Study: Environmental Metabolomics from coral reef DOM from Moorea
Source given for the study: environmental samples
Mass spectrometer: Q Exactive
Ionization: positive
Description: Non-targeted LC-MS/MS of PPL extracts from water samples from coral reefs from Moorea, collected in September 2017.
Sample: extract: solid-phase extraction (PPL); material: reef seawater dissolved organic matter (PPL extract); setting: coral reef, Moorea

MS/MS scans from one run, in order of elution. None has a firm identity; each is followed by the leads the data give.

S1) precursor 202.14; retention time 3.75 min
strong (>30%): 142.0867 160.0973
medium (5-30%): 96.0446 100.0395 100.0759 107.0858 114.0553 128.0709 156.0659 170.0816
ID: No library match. No confident formula.

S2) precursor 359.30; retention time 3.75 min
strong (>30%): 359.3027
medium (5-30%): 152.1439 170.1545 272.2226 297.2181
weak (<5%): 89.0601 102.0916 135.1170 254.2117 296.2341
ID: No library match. No confident formula. Small ions: 152.1439 C10H18N+, 135.1170 C10H15+, 102.0916 C5H12NO+, 89.0601 C4H9O2+.

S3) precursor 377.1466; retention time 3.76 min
strong (>30%): 243.0883 377.1463
medium (5-30%): 99.0444 172.0874 345.1474 359.1223 359.1583
weak (<5%): 81.0339 313.1485 342.1274
ID: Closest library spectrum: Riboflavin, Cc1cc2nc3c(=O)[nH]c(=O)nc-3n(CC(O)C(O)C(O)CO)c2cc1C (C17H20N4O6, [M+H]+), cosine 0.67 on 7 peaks; too weak to name it. No confident formula. Small ions: 172.0874 C10H10N3+, 99.0444 C5H7O2+.

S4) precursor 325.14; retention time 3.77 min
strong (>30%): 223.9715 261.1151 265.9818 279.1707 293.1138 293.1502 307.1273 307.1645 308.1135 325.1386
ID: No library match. No confident formula.

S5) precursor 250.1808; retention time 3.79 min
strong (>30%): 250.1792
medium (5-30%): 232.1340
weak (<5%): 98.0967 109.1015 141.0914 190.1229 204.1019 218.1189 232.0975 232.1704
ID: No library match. No confident formula. Small ions: 141.0914 C8H13O2+, 109.1015 C8H13+, 98.0967 C6H12N+.

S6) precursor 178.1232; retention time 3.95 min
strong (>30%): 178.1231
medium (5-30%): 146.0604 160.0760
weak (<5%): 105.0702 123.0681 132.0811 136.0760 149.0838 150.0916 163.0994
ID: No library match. No confident formula. Small ions: 150.0916 C9H12NO+, 136.0760 C8H10NO+, 132.0811 C9H10N+, 105.0702 C8H9+.

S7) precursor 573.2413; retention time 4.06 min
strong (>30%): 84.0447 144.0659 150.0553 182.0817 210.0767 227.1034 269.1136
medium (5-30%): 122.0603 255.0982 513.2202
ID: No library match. No confident formula. Small ions: 144.0659 C6H10NO3+, 122.0603 C7H8NO+, 84.0447 C4H6NO+.

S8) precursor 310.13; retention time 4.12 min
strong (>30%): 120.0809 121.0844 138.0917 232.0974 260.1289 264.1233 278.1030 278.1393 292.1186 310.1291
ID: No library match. No confident formula. Small ions: 138.0917 C8H12NO+, 120.0809 C8H10N+.

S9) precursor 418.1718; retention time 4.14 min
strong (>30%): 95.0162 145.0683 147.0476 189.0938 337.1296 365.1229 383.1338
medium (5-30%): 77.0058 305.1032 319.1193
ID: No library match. No confident formula.

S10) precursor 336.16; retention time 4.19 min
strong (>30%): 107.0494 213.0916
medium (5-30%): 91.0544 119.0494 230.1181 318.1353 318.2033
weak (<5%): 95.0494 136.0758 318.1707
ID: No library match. No confident formula. Small ions: 107.0494 C7H7O+, 91.0544 C7H7+.

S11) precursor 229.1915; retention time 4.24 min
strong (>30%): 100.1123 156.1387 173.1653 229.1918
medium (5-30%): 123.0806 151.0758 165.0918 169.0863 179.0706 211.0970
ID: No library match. No confident formula. Small ions: 173.1653 C9H21N2O+, 156.1387 C9H18NO+, 100.1123 C6H14N+.

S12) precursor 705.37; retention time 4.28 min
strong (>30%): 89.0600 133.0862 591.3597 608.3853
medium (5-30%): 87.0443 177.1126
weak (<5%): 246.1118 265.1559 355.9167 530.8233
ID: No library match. No confident formula. Small ions: 133.0862 C6H13O3+, 89.0600 C4H9O2+, 87.0443 C4H7O2+.

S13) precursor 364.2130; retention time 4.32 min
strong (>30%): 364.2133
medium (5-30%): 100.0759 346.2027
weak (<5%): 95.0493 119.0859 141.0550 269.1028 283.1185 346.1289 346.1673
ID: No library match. No confident formula. Small ions: 141.0550 C7H9O3+, 119.0859 C9H11+, 100.0759 C5H10NO+, 95.0493 C6H7O+.

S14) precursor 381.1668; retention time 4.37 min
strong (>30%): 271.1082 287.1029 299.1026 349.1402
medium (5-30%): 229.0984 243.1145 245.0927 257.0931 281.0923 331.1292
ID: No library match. No confident formula.

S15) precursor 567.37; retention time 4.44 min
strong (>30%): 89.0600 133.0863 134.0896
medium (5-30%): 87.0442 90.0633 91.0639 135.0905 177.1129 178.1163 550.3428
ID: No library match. No confident formula. Small ions: 133.0863 C6H13O3+, 89.0600 C4H9O2+, 87.0442 C4H7O2+.

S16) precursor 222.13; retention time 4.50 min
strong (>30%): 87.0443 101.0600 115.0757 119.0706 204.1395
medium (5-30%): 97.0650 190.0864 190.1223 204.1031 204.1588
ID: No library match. No confident formula.

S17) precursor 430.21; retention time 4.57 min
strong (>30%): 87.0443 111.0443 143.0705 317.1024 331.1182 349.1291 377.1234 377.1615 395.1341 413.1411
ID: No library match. No confident formula. Small ions: 143.0705 C7H11O3+, 111.0443 C6H7O2+, 87.0443 C4H7O2+.

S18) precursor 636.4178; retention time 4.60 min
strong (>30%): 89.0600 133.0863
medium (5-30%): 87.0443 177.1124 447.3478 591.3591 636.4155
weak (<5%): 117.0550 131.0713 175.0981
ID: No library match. No confident formula. Small ions: 133.0863 C6H13O3+, 89.0600 C4H9O2+, 87.0443 C4H7O2+.

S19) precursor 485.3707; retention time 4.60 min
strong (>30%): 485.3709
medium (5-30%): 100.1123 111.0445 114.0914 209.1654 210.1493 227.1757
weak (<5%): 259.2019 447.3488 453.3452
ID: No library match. No confident formula. Small ions: 114.0914 C6H12NO+, 111.0445 C6H7O2+, 100.1123 C6H14N+.

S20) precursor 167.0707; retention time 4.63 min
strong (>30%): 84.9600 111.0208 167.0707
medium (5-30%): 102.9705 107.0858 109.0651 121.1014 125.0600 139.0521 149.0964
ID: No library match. No confident formula. Small ions: 125.0600 C7H9O2+, 109.0651 C7H9O+, 107.0858 C8H11+.

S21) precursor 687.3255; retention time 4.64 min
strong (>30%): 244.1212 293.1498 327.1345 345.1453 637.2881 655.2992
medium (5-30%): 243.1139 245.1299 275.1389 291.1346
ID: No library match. No confident formula.

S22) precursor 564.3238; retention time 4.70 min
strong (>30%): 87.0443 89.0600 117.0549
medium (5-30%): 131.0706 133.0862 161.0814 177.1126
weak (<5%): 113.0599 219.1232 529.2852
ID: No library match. No confident formula. Small ions: 161.0814 C7H13O4+, 133.0862 C6H13O3+, 131.0706 C6H11O3+, 117.0549 C5H9O3+, 89.0600 C4H9O2+, 87.0443 C4H7O2+.

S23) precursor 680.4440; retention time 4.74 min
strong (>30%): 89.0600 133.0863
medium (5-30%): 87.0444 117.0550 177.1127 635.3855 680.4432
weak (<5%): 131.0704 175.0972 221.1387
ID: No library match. No confident formula. Small ions: 133.0863 C6H13O3+, 117.0550 C5H9O3+, 89.0600 C4H9O2+, 87.0444 C4H7O2+.

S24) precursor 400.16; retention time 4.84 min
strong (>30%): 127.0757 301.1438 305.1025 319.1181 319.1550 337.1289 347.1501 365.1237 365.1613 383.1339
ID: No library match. No confident formula. Small ions: 127.0757 C7H11O2+.

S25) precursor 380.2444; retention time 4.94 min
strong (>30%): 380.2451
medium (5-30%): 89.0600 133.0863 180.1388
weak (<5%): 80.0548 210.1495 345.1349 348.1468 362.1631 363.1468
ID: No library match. No confident formula. Small ions: 133.0863 C6H13O3+, 89.0600 C4H9O2+.

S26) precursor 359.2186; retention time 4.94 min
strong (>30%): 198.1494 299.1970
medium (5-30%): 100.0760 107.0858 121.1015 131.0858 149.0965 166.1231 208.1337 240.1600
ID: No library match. No confident formula. Small ions: 166.1231 C10H16NO+, 149.0965 C10H13O+, 131.0858 C10H11+, 121.1015 C9H13+, 107.0858 C8H11+, 100.0760 C5H10NO+.

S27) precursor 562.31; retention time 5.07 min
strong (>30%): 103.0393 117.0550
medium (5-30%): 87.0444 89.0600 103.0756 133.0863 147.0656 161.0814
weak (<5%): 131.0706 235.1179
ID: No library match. No confident formula. Small ions: 161.0814 C7H13O4+, 147.0656 C6H11O4+, 133.0863 C6H13O3+, 117.0550 C5H9O3+, 103.0756 C5H11O2+, 103.0393 C4H7O3+, 89.0600 C4H9O2+, 87.0444 C4H7O2+.

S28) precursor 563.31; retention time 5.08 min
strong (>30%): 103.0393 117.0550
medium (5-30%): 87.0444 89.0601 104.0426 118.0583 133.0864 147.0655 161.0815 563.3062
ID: Likely formula C23H44O14 ([M+NH4]+, ion C23H48NO14+). The selected precursor is its M+1 isotope peak. Confidence 0.75.

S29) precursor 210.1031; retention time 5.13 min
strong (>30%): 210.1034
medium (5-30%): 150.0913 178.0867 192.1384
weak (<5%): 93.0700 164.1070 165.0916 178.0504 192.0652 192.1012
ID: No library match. No confident formula. Small ions: 93.0700 C7H9+.

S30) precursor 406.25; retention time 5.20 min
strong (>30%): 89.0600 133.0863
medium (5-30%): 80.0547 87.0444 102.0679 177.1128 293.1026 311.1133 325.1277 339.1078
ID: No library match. No confident formula. Small ions: 133.0863 C6H13O3+, 89.0600 C4H9O2+, 87.0444 C4H7O2+.

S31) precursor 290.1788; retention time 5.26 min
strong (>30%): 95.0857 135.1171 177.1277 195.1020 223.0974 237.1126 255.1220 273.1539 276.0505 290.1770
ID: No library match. No confident formula. Small ions: 95.0857 C7H11+.

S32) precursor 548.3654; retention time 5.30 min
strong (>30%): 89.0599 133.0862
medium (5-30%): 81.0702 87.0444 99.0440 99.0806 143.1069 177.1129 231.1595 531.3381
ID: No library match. No confident formula. Small ions: 143.1069 C8H15O2+, 133.0862 C6H13O3+, 99.0806 C6H11O+, 99.0440 C5H7O2+, 89.0599 C4H9O2+, 87.0444 C4H7O2+, 81.0702 C6H9+.

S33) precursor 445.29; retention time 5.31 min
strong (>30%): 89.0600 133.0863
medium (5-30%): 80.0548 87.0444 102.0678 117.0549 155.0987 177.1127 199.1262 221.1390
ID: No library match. No confident formula. Small ions: 133.0863 C6H13O3+, 117.0549 C5H9O3+, 89.0600 C4H9O2+, 87.0444 C4H7O2+.

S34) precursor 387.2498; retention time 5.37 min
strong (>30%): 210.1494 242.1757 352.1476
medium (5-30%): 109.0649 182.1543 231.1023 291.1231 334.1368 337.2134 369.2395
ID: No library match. No confident formula. Small ions: 109.0649 C7H9O+.
